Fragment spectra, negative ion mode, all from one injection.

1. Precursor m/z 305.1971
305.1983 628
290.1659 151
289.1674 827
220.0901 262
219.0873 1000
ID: Tentative composition C15H29O6-. A better scan would help confirm this. tR 526 s.

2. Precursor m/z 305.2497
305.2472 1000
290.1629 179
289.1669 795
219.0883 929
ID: Tentative composition C20H33O2-. A better scan would help confirm this. Much of the strong signal is not assigned to this ion. The spectrum may be mixed. tR 530 s.

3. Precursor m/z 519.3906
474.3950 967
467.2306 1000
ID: Tentative composition C28H55O8-. A better scan would help confirm this. Much of the strong signal is not assigned to this ion. tR 537 s.

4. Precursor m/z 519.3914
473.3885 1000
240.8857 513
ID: Composition C28H55O8-; not identified further. A better scan would help confirm this. tR 538 s.

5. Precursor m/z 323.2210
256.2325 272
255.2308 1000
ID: Composition C17H32NaO4-; not identified further. This ion alone may not settle the call. tR 538 s.

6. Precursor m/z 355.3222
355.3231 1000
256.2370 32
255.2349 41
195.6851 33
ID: Composition C22H43O3-; not identified further. A better scan would help confirm this. tR 541 s.

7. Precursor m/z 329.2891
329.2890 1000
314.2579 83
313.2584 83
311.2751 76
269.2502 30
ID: Tentative composition C20H41OS-. A better scan would help confirm this. tR 542 s.

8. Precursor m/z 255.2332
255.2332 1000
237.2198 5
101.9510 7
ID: Composition C16H31O2-; not identified further. A better scan would help confirm this. tR 542 s.

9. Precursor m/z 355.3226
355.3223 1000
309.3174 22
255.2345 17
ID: Composition C22H43O3-; not identified further. Likely class: Fatty Acyls. tR 544 s.
Assigned peaks: 355.3223 = C22H43O3- precursor; 309.3174 = C21H41O- (CH2O2 lost)

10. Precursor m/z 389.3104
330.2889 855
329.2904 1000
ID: Tentative composition C22H45O3S-. This ion alone may not settle the call. tR 545 s.

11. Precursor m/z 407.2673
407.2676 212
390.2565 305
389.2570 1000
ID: Composition C20H39O8-; not identified further. A better scan would help confirm this. tR 545 s.

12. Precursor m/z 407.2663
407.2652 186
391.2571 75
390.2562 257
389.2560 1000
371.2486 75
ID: Composition C20H39O8-; not identified further. A better scan would help confirm this. tR 546 s.
Assigned peaks: 407.2652 = C20H39O8- precursor; 389.2560 = C20H37O7- (H2O lost)

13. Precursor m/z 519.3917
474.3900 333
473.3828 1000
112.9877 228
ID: Composition C28H55O8-; not identified further. A better scan would help confirm this. tR 547 s.

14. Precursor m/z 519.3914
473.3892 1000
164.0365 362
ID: Composition C28H55O8-; not identified further. A better scan would help confirm this. tR 550 s.

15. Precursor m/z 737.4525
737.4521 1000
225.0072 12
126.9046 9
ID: Tentatively the lipid SQDG 28:0 (C37H70O12S, [M-H]-). tR 551 s.
Assigned peaks: 737.4521 = C37H69O12S- precursor; 225.0072 = C6H9O7S-

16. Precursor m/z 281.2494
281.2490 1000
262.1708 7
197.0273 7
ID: Composition C18H33O2-; not identified further. A better scan would help confirm this. tR 552 s.

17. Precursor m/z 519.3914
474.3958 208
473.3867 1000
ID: Composition C28H55O8-; not identified further. tR 552 s.
Assigned peaks: 473.3867 = C27H53O6- (CH2O2 lost)

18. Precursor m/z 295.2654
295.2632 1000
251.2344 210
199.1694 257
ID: Tentative composition C19H35O2-. A better scan would help confirm this. tR 553 s.

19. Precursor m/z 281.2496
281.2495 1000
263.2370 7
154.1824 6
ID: Composition C18H33O2-; not identified further. A better scan would help confirm this. tR 553 s.

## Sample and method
Source: Asparagopsis taxiformis
MS platform: Bruker timsTOF
Run details: material: gametophyte thalli; time: Winter; sampling year: 2023; site: Bat galim; fractiontype: I'
Data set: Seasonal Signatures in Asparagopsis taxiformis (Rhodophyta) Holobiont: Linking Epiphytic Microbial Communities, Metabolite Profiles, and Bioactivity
